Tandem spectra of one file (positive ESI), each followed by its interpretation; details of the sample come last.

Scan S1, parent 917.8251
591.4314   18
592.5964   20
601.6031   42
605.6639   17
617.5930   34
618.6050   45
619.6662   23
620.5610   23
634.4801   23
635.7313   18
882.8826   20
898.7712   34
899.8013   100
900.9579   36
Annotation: Best ion formula, uncertain: C57H109N2O6+. Another ion of the same compound would help confirm this. RT = 28.0 min

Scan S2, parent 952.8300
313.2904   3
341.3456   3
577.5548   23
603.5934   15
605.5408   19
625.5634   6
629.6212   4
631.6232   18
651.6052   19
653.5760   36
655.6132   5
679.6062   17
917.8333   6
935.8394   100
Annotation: Composition C61H110NO6+; not identified further. RT = 27.9 min

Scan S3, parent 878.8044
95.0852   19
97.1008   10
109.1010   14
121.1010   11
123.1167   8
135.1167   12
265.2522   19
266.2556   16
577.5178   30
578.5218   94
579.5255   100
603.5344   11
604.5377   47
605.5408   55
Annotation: Composition C55H106NO6+; not identified further. The selected precursor is its M+2 isotope peak. RT = 28.0 min

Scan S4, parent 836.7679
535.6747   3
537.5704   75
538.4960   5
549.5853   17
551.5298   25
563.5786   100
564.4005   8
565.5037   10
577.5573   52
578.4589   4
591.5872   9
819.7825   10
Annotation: Composition C52H102NO6+; not identified further. This scan alone may not settle the call. RT = 27.7 min

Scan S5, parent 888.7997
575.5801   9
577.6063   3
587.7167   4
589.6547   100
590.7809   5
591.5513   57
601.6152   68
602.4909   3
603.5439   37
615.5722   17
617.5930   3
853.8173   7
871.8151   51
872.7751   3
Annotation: Composition C56H106NO6+; not identified further. RT = 27.8 min

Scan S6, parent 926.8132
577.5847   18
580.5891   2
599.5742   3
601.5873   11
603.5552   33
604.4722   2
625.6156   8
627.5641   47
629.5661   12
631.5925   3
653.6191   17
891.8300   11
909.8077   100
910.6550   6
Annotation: Composition C59H108NO6+; not identified further. This scan alone may not settle the call. RT = 27.7 min

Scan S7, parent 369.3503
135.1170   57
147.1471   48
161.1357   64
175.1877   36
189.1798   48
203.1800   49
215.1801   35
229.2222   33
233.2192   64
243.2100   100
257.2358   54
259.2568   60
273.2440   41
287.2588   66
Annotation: Best ion formula, uncertain: C27H45+. Some main peaks are unassigned, so the spectrum may be mixed. RT = 28.0 min

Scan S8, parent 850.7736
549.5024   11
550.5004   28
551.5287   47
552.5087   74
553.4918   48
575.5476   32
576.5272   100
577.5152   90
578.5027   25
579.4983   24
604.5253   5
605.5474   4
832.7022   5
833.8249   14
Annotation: Best ion formula, uncertain: C53H102NO6+. The selected precursor is its M+2 isotope peak. RT = 27.6 min

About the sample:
Source: Homo sapiens
Run details: method: LC-MS positive mode, Orbitrap Velos, CSH column; material: plasma; extract: modified Folch chloroform/methanol
Data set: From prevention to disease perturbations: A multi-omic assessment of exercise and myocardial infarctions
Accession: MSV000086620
